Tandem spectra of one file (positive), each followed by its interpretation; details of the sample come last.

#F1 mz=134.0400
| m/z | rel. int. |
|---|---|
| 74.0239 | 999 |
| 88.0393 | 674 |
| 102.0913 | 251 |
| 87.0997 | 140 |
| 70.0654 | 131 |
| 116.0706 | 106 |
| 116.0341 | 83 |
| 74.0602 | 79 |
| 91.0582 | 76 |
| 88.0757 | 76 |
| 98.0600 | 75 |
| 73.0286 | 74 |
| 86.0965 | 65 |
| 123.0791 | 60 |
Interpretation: Fragments with one fitting formula: 74.0602 C3H8NO+, 73.0286 C3H5O2+. Observed at 0.3 min.

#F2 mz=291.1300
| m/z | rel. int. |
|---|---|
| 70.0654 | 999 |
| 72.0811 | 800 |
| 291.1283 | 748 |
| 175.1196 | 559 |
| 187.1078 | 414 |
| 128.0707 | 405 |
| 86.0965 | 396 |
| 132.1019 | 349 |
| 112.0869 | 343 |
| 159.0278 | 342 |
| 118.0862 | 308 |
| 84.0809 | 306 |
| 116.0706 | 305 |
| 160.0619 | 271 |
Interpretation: [M+H]+ of C10H18N4O6; best candidate, uncertain: NC(=O)NCCCC(NC(=O)CC(N)C(=O)O)C(=O)O. A better scan would help confirm this. Estimated probability 0.67. Observed at 0.4 min.
Fragment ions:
- 291.1283: precursor
- 187.1078: C8H15N2O3+ (loss of C2H4N2O3)
- 175.1196: C6H15N4O2+ (loss of C4H4O4)
- 159.0278: C6H7O5+ (loss of C4H12N4O)
- 132.1019: C6H14NO2+ (loss of C4H5N3O4)
- 128.0707: C6H10NO2+ (loss of C4H9N3O4)
- 118.0862: C5H12NO2+ (loss of C5H7N3O4)
- 116.0706: C5H10NO2+ (loss of C5H9N3O4)
- 112.0869: C5H10N3+ (loss of C5H9NO6)
- 86.0965: C5H12N+
- 84.0809: C5H10N+
- 72.0811: C4H10N+
- 70.0654: C4H8N+
Possible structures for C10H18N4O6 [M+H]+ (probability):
- 0.67 NC(=O)NCCCC(NC(=O)CC(N)C(=O)O)C(=O)O
- 0.33 something else

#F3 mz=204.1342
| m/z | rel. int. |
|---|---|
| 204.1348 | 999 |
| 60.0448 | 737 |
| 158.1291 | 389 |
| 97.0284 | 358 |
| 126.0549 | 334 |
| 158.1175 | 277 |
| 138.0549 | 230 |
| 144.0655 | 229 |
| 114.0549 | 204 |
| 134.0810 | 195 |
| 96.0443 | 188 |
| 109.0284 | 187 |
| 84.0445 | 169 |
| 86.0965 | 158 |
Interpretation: Likely formula C8H17N3O3 ([M+H]+, ion C8H18N3O3+). Estimated probability 0.84. Observed at 0.4 min.
Fragment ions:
- 204.1348: precursor
- 158.1291: C7H16N3O+ (loss of CH2O2)
- 144.0655: C6H10NO3+ (loss of C2H8N2)
- 134.0810: C5H12NO3+ (loss of C3H6N2)
- 126.0549: C6H8NO2+ (loss of C2H10N2O)
- 114.0549: C5H8NO2+ (loss of C3H10N2O)
- 109.0284: C6H5O2+ (loss of C2H13N3O)
- 97.0284: C5H5O2+ (loss of C3H13N3O)
- 96.0443: C5H6NO+ (loss of C3H12N2O2)
- 86.0965: C5H12N+ (loss of C3H6N2O3)
- 84.0445: C4H6NO+ (loss of C4H12N2O2)
- 60.0448: C2H6NO+ (loss of C6H12N2O2)
Possible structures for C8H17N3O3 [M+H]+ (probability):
- 0.15 CN=C(NC)NCCCC(O)C(=O)O (in silico)
- 0.85 something else

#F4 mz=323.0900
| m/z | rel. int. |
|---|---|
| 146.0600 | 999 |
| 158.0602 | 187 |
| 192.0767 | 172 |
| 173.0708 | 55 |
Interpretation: Formula candidates: C14H16ClN4O3+ 0.17. Observed at 0.5 min.

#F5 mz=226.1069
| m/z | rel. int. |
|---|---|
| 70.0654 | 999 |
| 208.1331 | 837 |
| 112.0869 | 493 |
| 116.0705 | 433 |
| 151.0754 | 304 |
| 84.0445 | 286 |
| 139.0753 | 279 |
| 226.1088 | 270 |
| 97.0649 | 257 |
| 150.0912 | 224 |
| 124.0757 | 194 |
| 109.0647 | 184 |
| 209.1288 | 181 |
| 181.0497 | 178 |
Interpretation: Likely formula C11H15NO4 ([M+H]+, ion C11H16NO4+). Estimated probability 0.84. Observed at 0.5 min.
Fragment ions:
- 226.1088: precursor
- 181.0497: C9H9O4+ (loss of C2H7N)
- 151.0754: C9H11O2+ (loss of C2H5NO2)
- 150.0912: C9H12NO+ (loss of C2H4O3)
- 139.0753: C8H11O2+ (loss of C3H5NO2)
- 124.0757: C7H10NO+ (loss of C4H6O3)
- 116.0705: C5H10NO2+ (loss of C6H6O2)
- 109.0647: C7H9O+ (loss of C4H7NO3)
- 97.0649: C6H9O+ (loss of C5H7NO3)
- 84.0445: C4H6NO+ (loss of C7H10O3)
- 70.0654: C4H8N+ (loss of C7H8O4)

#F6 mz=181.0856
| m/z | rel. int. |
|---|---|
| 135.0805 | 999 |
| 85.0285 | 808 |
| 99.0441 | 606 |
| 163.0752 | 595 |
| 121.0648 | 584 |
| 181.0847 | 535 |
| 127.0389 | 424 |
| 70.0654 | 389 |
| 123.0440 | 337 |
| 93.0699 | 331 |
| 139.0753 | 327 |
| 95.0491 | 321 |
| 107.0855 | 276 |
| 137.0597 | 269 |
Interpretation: Mass differences fit H2O to 163.0752, C2H2O to 139.0753, CH2O2 to 135.0805, C2H4O2 to 121.0648. Fragments with one fitting formula: 135.0805 C9H11O+, 127.0389 C6H7O3+, 123.0440 C7H7O2+, 121.0648 C8H9O+, 107.0855 C8H11+, 99.0441 C5H7O2+, 95.0491 C6H7O+, 93.0699 C7H9+, 85.0285 C4H5O2+, 70.0654 C4H8N+. Observed at 0.6 min.

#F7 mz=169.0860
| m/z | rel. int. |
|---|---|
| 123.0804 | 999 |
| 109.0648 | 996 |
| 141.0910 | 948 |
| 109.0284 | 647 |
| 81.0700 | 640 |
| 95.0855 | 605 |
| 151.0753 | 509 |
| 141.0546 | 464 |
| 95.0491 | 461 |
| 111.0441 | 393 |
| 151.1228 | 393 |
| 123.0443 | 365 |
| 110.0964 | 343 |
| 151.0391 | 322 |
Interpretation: Mass differences fit CO to 141.0910, CH2O2 to 123.0804, C2H4O2 to 109.0648, C2H2O3 to 95.0855. Fragments with one fitting formula: 141.0910 C8H13O2+, 141.0546 C7H9O3+, 123.0804 C8H11O+, 123.0443 C7H7O2+, 111.0441 C6H7O2+, 109.0648 C7H9O+, 109.0284 C6H5O2+, 95.0855 C7H11+, 95.0491 C6H7O+, 81.0700 C6H9+. Observed at 0.6 min.

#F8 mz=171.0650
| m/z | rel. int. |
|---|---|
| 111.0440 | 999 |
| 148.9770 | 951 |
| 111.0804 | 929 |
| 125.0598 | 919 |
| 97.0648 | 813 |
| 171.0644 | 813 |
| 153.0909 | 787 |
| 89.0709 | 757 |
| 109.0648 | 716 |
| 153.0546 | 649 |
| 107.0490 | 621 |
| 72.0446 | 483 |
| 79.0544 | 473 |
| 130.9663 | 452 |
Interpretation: Likely formula C8H10O4 ([M+H]+, ion C8H11O4+). Estimated probability 0.88. Observed at 0.8 min.
Fragment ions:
- 171.0644: precursor
- 153.0546: C8H9O3+ (loss of H2O)
- 125.0598: C7H9O2+ (loss of CH2O2)
- 111.0440: C6H7O2+ (loss of C2H4O2)
- 109.0648: C7H9O+ (loss of CH2O3)
- 107.0490: C7H7O+ (loss of CH2O2 + H2O)
- 97.0648: C6H9O+ (loss of C2H2O3)
- 79.0544: C6H7+ (loss of C2H4O4)

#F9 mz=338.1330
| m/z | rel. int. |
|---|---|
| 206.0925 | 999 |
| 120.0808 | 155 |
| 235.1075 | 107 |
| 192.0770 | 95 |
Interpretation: Likely formula C15H19N3O6 ([M+H]+, ion C15H20N3O6+). A better scan would help confirm this. Estimated probability 0.75. Observed at 0.9 min.
Fragment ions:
- 235.1075: C12H15N2O3+ (loss of C3H5NO3)
- 206.0925: C10H12N3O2+ (loss of C5H8O4)
- 192.0770: C9H10N3O2+ (loss of C6H10O4)
- 120.0808: C8H10N+

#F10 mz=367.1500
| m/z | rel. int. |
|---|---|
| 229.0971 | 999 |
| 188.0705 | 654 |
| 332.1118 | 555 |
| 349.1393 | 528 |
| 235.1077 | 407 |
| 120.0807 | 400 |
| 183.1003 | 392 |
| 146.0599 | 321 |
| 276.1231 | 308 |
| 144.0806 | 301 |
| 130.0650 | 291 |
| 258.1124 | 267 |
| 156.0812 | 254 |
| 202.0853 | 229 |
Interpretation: Likely 1-beta-D-Glucopyranosyl-L-tryptophan, NC(Cc1cn(C2OC(CO)C(O)C(O)C2O)c2ccccc12)C(=O)O or a close isomer (C17H22N2O7, [M+H]+). Estimated probability 0.82. Observed at 0.9 min.
Fragment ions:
- 349.1393: C17H21N2O6+ (loss of H2O)
- 332.1118: C17H18NO6+ (loss of H2O + NH3)
- 276.1231: C15H18NO4+ (loss of C2H5NO3)
- 258.1124: C15H16NO3+ (loss of C2H7NO4)
- 235.1077: C12H15N2O3+ (loss of C5H8O4)
- 229.0971: C13H13N2O2+ (loss of C4H10O5)
- 202.0853: C12H12NO2+ (loss of C5H11NO5)
- 188.0705: C11H10NO2+ (loss of C6H13NO5)
- 156.0812: C11H10N+
- 146.0599: C9H8NO+
- 144.0806: C10H10N+
- 130.0650: C9H8N+
- 120.0807: C8H10N+
Possible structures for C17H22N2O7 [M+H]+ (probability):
- 0.30 Tryptophan 2-C-mannoside, NC(Cc1c(C2OC(CO)C(O)C(O)C2O)[nH]c2ccccc12)C(=O)O
- 0.22 1-beta-D-Glucopyranosyl-L-tryptophan, NC(Cc1cn(C2OC(CO)C(O)C(O)C2O)c2ccccc12)C(=O)O
- 0.03 O=C(O)C1Cc2c([nH]c3ccccc23)C(C(O)C(O)C(O)C(O)CO)N1
- 0.45 something else

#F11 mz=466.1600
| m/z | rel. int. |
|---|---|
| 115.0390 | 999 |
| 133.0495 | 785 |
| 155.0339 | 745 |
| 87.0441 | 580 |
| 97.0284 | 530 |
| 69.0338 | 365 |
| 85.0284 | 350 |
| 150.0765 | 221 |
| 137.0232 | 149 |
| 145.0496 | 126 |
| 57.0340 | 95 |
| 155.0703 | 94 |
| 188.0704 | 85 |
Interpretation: Formula candidates: C24H24N3O7+ 0.58. If right, neutral C24H23N3O7, [M+H]+. Under C24H24N3O7+: peaks explained: 188.0704 C11H10NO2+, 155.0703 C8H11O3+, 155.0339 C7H7O4+, 150.0765 C5H12NO4+, 145.0496 C6H9O4+, 137.0232 C7H5O3+, 133.0495 C5H9O4+, 115.0390 C5H7O3+, 97.0284 C5H5O2+, 87.0441 C4H7O2+, 85.0284 C4H5O2+, 69.0338 C4H5O+, 57.0340 C3H5O+. Observed at 0.9 min.

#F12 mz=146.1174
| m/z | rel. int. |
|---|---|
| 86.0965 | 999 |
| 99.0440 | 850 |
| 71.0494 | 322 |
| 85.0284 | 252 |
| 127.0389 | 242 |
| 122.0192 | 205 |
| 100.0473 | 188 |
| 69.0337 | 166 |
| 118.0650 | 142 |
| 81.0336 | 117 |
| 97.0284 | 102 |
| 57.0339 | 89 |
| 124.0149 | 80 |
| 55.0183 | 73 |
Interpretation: The ion is C7H16NO2+. Some main peaks are unassigned, so the spectrum may be mixed. Observed at 0.9 min.

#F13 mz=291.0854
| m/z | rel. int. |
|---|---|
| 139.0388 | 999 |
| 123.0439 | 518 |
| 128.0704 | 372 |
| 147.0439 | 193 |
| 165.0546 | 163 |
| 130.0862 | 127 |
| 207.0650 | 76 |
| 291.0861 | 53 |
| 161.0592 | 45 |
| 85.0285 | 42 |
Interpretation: [M+H]+ of C15H14O6, probably epicatechin, Oc1cc(O)c2c(c1)OC(c1ccc(O)c(O)c1)C(O)C2. Estimated probability 0.81. Observed at 1.1 min.
Fragment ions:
- 291.0861: precursor
- 207.0650: C11H11O4+ (loss of C4H4O2)
- 165.0546: C9H9O3+ (loss of C6H6O3)
- 161.0592: C10H9O2+ (loss of C5H6O4)
- 147.0439: C9H7O2+ (loss of C6H8O4)
- 139.0388: C7H7O3+ (loss of C8H8O3)
- 123.0439: C7H7O2+ (loss of C8H8O4)
- 85.0285: C4H5O2+
Possible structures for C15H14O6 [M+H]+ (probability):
- 0.81 epicatechin, Oc1cc(O)c2c(c1)OC(c1ccc(O)c(O)c1)C(O)C2
- 0.19 something else

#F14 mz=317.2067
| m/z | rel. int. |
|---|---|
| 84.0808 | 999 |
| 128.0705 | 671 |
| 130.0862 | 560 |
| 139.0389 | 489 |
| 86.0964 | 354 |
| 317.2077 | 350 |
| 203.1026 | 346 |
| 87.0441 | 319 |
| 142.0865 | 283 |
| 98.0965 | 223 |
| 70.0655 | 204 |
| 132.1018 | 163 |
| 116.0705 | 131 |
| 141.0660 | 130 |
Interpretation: Likely formula C15H28N2O5 ([M+H]+, ion C15H29N2O5+). Estimated probability 0.84. Observed at 1.3 min.
Fragment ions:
- 317.2077: precursor
- 203.1026: C8H15N2O4+ (loss of C7H14O)
- 142.0865: C7H12NO2+ (loss of C8H17NO3)
- 141.0660: C6H9N2O2+ (loss of C9H20O3)
- 139.0389: C7H7O3+ (loss of C8H22N2O2)
- 132.1018: C6H14NO2+ (loss of C9H15NO3)
- 130.0862: C6H12NO2+ (loss of C9H17NO3)
- 128.0705: C6H10NO2+ (loss of C9H19NO3)
- 116.0705: C5H10NO2+
- 98.0965: C6H12N+
- 87.0441: C4H7O2+
- 86.0964: C5H12N+
- 84.0808: C5H10N+
- 70.0655: C4H8N+

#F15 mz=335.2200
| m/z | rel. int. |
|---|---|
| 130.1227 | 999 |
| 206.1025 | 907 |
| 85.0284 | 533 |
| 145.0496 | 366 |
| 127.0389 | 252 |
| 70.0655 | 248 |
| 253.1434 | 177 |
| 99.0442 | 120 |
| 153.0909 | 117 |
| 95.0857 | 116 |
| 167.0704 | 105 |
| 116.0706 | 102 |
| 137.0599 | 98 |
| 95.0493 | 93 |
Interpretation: Fragments with one fitting formula: 145.0496 C6H9O4+, 130.1227 C7H16NO+, 127.0389 C6H7O3+, 116.0706 C5H10NO2+, 99.0442 C5H7O2+, 95.0857 C7H11+, 95.0493 C6H7O+, 85.0284 C4H5O2+, 70.0655 C4H8N+. Observed at 1.3 min.

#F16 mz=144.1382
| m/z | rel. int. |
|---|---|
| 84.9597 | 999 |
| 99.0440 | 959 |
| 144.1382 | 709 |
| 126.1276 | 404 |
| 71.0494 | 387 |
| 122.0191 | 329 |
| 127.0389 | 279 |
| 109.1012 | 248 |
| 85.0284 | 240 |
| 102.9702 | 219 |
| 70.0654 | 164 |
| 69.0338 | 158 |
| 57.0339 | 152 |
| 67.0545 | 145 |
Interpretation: Likely formula C8H17NO ([M+H]+, ion C8H18NO+). Some main peaks are unassigned, so the spectrum may be mixed. Observed at 1.3 min.

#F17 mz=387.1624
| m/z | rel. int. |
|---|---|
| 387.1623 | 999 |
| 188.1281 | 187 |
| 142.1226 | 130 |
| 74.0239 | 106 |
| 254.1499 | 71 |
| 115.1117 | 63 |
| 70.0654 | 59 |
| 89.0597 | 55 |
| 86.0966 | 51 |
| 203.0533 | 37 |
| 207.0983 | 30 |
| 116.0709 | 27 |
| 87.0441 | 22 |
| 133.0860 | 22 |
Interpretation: Mass differences fit C6H12O6 to 207.0983. Fragments with one fitting formula: 142.1226 C8H16NO+, 133.0860 C6H13O3+, 116.0709 C5H10NO2+, 115.1117 C7H15O+, 89.0597 C4H9O2+, 87.0441 C4H7O2+, 86.0966 C5H12N+, 74.0239 C2H4NO2+, 70.0654 C4H8N+. Observed at 1.5 min.

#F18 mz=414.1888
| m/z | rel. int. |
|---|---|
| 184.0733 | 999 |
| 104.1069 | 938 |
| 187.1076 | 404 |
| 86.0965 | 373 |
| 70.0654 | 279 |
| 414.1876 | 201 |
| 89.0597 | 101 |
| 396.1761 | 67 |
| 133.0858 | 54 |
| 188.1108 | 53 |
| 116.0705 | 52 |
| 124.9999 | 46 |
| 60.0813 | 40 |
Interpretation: Tentatively the lipid LPC 8:1;O2 (C16H32NO9P, [M+H]+). Estimated probability 0.65. Observed at 1.7 min.
Fragment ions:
- 414.1876: precursor
- 184.0733: C5H15NO4P+
- 133.0858: C6H13O3+
- 124.9999: C2H6O4P+
- 116.0705: C5H10NO2+
- 104.1069: C5H14NO+
- 89.0597: C4H9O2+
- 86.0965: C5H12N+
- 70.0654: C4H8N+
- 60.0813: C3H10N+

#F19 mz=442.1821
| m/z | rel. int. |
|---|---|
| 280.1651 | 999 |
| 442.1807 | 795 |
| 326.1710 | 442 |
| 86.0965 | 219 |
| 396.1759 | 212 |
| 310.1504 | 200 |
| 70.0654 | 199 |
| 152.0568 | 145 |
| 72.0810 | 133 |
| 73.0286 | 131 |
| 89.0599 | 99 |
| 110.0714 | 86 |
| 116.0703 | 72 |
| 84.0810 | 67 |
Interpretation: Mass differences fit CH2O2 to 396.1759. Formula candidates: C19H28N3O9+ 0.81; C20H32N3O4S2+ 0.14. If right, neutral C19H27N3O9, [M+H]+. Under C19H28N3O9+: fragments: 396.1759 C18H26N3O7+, 326.1710 C15H24N3O5+, 310.1504 C12H24NO8+, 280.1651 C14H22N3O3+, 116.0703 C5H10NO2+, 110.0714 C5H8N3+, 89.0599 C4H9O2+, 86.0965 C5H12N+, 84.0810 C5H10N+, 73.0286 C3H5O2+, 72.0810 C4H10N+, 70.0654 C4H8N+. Observed at 1.9 min.

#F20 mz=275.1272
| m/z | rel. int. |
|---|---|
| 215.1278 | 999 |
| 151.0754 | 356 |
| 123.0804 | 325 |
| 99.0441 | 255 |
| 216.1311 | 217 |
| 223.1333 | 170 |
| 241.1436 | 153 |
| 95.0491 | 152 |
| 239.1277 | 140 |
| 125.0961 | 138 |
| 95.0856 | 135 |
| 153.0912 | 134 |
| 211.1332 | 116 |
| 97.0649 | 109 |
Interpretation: Formula candidates: C16H19O4+ 0.74. Under C16H19O4+: assigned ions: 153.0912 C9H13O2+, 151.0754 C9H11O2+, 125.0961 C8H13O+, 123.0804 C8H11O+, 99.0441 C5H7O2+, 97.0649 C6H9O+, 95.0856 C7H11+, 95.0491 C6H7O+. Observed at 1.9 min.

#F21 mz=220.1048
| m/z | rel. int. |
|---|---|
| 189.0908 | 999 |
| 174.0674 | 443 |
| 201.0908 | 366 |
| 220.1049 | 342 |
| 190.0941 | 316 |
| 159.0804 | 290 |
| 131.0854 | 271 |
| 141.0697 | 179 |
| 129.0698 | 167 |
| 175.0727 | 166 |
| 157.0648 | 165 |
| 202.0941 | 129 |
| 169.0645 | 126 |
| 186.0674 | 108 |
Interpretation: Likely formula C13H16O4 ([M+H-H2O]+, ion C13H15O3+). The selected precursor is its M+1 isotope peak. Estimated probability 0.82. Observed at 2.0 min.

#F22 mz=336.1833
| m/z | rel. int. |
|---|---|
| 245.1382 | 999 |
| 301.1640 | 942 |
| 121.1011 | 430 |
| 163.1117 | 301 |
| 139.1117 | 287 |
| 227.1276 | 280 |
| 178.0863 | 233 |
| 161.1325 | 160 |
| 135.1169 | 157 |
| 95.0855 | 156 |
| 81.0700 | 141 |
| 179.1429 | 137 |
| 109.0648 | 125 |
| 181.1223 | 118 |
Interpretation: Fragments with one fitting formula: 163.1117 C11H15O+, 161.1325 C12H17+, 139.1117 C9H15O+, 135.1169 C10H15+, 121.1011 C9H13+, 109.0648 C7H9O+, 95.0855 C7H11+, 81.0700 C6H9+. Observed at 2.3 min.

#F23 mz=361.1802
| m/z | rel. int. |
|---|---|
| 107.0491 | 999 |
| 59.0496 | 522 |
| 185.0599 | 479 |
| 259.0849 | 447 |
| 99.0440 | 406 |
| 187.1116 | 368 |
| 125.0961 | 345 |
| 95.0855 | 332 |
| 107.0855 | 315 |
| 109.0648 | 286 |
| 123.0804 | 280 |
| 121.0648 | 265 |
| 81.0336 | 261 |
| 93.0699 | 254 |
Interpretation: Fragments with one fitting formula: 125.0961 C8H13O+, 123.0804 C8H11O+, 121.0648 C8H9O+, 109.0648 C7H9O+, 107.0855 C8H11+, 107.0491 C7H7O+, 99.0440 C5H7O2+, 95.0855 C7H11+, 93.0699 C7H9+, 81.0336 C5H5O+, 59.0496 C3H7O+. Formula candidates: C24H25O3+ 0.43. Observed at 2.7 min.

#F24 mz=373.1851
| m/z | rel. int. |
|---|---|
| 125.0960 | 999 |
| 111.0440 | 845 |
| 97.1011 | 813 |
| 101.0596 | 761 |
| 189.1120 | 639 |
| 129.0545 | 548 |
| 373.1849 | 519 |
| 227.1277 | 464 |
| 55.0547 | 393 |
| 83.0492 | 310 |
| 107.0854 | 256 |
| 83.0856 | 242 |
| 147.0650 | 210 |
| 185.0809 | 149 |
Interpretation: Tentative composition C18H29O8+. A better scan would help confirm this. Estimated probability 0.80. Observed at 2.7 min.
Fragment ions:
- 373.1849: precursor
- 227.1277: C12H19O4+ (loss of C6H10O4)
- 189.1120: C9H17O4+ (loss of C9H12O4)
- 185.0809: C9H13O4+ (loss of C9H16O4)
- 147.0650: C6H11O4+
- 129.0545: C6H9O3+
- 125.0960: C8H13O+
- 111.0440: C6H7O2+
- 107.0854: C8H11+
- 101.0596: C5H9O2+
- 97.1011: C7H13+
- 83.0856: C6H11+
- 83.0492: C5H7O+
- 55.0547: C4H7+

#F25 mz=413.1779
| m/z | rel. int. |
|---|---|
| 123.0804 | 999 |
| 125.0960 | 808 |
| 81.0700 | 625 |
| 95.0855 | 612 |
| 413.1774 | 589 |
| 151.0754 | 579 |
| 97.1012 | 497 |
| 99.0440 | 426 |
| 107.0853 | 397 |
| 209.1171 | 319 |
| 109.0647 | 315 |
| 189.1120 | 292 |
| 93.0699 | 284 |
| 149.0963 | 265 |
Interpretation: Fragments with one fitting formula: 149.0963 C10H13O+, 125.0960 C8H13O+, 123.0804 C8H11O+, 109.0647 C7H9O+, 107.0853 C8H11+, 99.0440 C5H7O2+, 97.1012 C7H13+, 95.0855 C7H11+, 93.0699 C7H9+, 81.0700 C6H9+. Formula candidates: C24H29O4S+ 0.47; C18H30NaO9+ 0.32. Observed at 2.8 min.

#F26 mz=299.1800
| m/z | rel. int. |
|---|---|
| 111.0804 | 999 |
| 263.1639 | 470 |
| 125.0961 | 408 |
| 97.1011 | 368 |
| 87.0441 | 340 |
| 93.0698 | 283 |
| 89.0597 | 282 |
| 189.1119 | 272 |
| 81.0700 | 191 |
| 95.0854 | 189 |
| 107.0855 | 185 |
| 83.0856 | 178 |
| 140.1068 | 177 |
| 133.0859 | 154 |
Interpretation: Fragments with one fitting formula: 140.1068 C8H14NO+, 133.0859 C6H13O3+, 125.0961 C8H13O+, 111.0804 C7H11O+, 107.0855 C8H11+, 97.1011 C7H13+, 95.0854 C7H11+, 93.0698 C7H9+, 89.0597 C4H9O2+, 87.0441 C4H7O2+, 83.0856 C6H11+, 81.0700 C6H9+. Observed at 2.9 min.

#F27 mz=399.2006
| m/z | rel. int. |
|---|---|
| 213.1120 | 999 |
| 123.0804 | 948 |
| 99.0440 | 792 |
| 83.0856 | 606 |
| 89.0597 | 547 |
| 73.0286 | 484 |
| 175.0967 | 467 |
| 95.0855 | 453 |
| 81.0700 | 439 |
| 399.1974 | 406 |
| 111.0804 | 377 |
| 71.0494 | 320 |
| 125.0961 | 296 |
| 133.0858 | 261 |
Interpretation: Fragments with one fitting formula: 133.0858 C6H13O3+, 125.0961 C8H13O+, 123.0804 C8H11O+, 111.0804 C7H11O+, 99.0440 C5H7O2+, 95.0855 C7H11+, 89.0597 C4H9O2+, 83.0856 C6H11+, 81.0700 C6H9+, 73.0286 C3H5O2+, 71.0494 C4H7O+. Observed at 2.9 min.

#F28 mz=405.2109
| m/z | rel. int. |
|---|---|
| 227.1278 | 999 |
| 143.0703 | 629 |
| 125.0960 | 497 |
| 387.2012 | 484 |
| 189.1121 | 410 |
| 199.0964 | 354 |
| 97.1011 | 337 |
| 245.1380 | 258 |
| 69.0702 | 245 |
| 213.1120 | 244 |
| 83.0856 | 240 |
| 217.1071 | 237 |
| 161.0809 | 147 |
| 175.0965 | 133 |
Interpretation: Tentative composition C19H33O9+. Observed at 2.9 min.
Fragment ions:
- 387.2012: C19H31O8+ (loss of H2O)
- 245.1380: C12H21O5+ (loss of C7H12O4)
- 227.1278: C12H19O4+ (loss of C7H14O5)
- 217.1071: C10H17O5+ (loss of C9H16O4)
- 213.1120: C11H17O4+ (loss of C8H16O5)
- 199.0964: C10H15O4+
- 189.1121: C9H17O4+
- 175.0965: C8H15O4+
- 161.0809: C7H13O4+
- 143.0703: C7H11O3+
- 125.0960: C8H13O+
- 97.1011: C7H13+
- 83.0856: C6H11+
- 69.0702: C5H9+

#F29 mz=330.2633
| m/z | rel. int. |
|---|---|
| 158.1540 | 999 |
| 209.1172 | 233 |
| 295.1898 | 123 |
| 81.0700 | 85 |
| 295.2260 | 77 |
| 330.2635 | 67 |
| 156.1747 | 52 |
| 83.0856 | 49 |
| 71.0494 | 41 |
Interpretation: Likely formula C18H35NO4 ([M+H]+, ion C18H36NO4+). Estimated probability 0.81. Observed at 2.9 min.
Fragment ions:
- 330.2635: precursor
- 295.2260: C18H31O3+ (loss of H2O + NH3)
- 158.1540: C9H20NO+ (loss of C9H16O3)
- 156.1747: C10H22N+ (loss of C8H14O4)
- 83.0856: C6H11+
- 81.0700: C6H9+
- 71.0494: C4H7O+

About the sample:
Source given for the study: environmental samples
Mass spectrometer: Q Exactive
Preparation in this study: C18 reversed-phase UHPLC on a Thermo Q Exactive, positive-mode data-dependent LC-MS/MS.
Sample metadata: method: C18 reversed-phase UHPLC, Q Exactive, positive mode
Study: EMP 500 Metabolomics
